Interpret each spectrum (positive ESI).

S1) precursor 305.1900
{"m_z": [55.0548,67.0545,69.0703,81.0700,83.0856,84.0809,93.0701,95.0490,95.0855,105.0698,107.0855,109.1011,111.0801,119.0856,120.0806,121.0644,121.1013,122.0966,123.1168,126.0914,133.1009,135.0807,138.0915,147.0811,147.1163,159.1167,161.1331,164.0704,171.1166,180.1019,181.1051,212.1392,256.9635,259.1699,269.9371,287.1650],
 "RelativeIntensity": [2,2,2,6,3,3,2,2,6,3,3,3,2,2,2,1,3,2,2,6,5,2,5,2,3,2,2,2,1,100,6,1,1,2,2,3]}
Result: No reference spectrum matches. No formula scored well. Fragments with one fitting formula: 133.1009 C10H13+, 126.0914 C7H12NO+, 95.0855 C7H11+, 81.0700 C6H9+. tR 236 s.

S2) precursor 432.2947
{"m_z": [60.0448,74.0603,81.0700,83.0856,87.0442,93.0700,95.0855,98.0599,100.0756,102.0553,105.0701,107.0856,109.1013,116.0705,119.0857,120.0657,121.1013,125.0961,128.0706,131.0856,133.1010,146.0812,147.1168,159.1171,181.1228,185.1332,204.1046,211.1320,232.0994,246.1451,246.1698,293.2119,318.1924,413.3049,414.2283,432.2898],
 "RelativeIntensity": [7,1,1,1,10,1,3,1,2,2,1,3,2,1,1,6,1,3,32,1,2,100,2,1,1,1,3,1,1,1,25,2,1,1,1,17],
 "ion": ["C2H6NO+","","","","C4H7O2+","","","","","","","","","","","C4H10NO3+","","","C6H10NO2+","","","C6H12NO3+","","","","","","","","","C12H24NO4+","","","","",""]}
Result: Best ion formula, uncertain: C22H42NO7+. A better scan would help confirm this. tR 236 s.

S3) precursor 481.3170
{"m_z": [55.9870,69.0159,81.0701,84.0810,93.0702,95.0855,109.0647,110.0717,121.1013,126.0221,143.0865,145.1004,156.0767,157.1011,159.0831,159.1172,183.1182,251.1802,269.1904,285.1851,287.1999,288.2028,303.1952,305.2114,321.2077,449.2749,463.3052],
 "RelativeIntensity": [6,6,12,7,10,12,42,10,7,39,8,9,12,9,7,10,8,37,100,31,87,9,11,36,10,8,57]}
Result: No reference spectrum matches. Tentative formulas, best first: C28H41N4O3+, score 0.29. Losses from the precursor: H2O to 463.3052. Fragments with one fitting formula: 159.1172 C12H15+, 157.1011 C12H13+, 156.0767 C6H10N3O2+, 121.1013 C9H13+, 109.0647 C7H9O+, 95.0855 C7H11+, 93.0702 C7H9+, 84.0810 C5H10N+, 81.0701 C6H9+. tR 237 s.

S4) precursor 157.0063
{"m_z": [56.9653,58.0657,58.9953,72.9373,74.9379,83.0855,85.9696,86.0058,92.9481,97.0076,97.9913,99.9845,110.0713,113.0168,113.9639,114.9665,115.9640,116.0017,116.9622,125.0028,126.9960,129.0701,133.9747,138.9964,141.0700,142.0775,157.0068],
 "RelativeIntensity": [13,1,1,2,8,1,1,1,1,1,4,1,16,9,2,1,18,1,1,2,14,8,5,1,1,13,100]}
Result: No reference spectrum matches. No formula scored well. Losses from the precursor: CH2O to 126.9960, CO2 to 113.0168. tR 237 s.

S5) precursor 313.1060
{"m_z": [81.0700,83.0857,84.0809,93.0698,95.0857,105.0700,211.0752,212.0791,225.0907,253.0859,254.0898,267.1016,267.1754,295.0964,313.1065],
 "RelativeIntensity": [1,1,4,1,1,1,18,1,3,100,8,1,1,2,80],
 "ion": ["","","","","","","C14H11O2+","","","C16H13O3+ (C2H4O2 lost)","","","","","C18H17O5+ precursor"]}
Result: Best ion formula, uncertain: C18H17O5+. tR 234 s.
Structure candidates for C18H16O5 [M+H]+, most likely first: Combretastatin D-1, O=C1CCc2ccc(O)c(c2)Oc2ccc(cc2)C2OC2CO1: 0.26; O=C1CCc2ccc(O)c(c2)Oc2cccc(c2)C2OC2CO1: 0.04; not listed: 0.70

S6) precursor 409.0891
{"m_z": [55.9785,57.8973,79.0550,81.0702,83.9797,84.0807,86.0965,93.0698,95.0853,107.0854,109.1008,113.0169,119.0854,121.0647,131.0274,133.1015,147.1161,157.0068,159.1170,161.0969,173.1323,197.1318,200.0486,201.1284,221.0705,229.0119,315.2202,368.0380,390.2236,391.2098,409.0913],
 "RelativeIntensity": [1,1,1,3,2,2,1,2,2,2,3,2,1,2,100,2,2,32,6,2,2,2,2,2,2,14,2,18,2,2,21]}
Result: Best ion formula, uncertain: C20H18NaO8+. A better scan would help confirm this. Some main peaks are unassigned, so the spectrum may be mixed. tR 236 s.

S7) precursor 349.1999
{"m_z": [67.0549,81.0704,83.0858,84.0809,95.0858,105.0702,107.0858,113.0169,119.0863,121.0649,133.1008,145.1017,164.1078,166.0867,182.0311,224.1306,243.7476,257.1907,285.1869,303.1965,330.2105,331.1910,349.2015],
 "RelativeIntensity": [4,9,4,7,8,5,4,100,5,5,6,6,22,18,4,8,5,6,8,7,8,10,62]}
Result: The ion is C20H29O5+. A better scan would help confirm this. Some main peaks are unassigned, so the spectrum may be mixed. tR 236 s.

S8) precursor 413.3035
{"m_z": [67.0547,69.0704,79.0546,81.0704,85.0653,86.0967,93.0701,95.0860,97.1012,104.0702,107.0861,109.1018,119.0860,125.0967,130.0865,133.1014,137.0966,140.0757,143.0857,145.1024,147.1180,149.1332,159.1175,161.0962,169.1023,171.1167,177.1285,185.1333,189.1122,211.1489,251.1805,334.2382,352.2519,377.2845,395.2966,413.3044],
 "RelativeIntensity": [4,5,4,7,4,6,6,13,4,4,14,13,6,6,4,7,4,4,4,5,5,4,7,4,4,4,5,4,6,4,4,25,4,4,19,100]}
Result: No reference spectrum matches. No formula scored well. Fragments with one fitting formula: 171.1167 C13H15+, 159.1175 C12H15+, 149.1332 C11H17+, 143.0857 C11H11+, 137.0966 C9H13O+, 133.1014 C10H13+, 130.0865 C6H12NO2+, 125.0967 C8H13O+, 119.0860 C9H11+, 109.1018 C8H13+, 107.0861 C8H11+, 104.0702 C4H10NO2+, 97.1012 C7H13+, 95.0860 C7H11+, 93.0701 C7H9+, 86.0967 C5H12N+, 85.0653 C5H9O+, 81.0704 C6H9+, 79.0546 C6H7+, 69.0704 C5H9+, 67.0547 C5H7+. Possible markers: 86.0967 (leucine or isoleucine immonium). tR 237 s.

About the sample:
Sample origin: Mus musculus
MS platform: Q Exactive
Strain: C57BL/6N
Latitude and longitude as deposited: 42.06 N, 87.67 W
Material: stool
Treatment: MV
Method: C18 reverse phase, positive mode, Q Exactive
Time: surgery
Extract: methanol-water (1:1)
Sleep: sleep deprivation
Data set: ONR Primary - Stool
Keywords: sleep, GNPS, ONR, Stool, Metabolomics
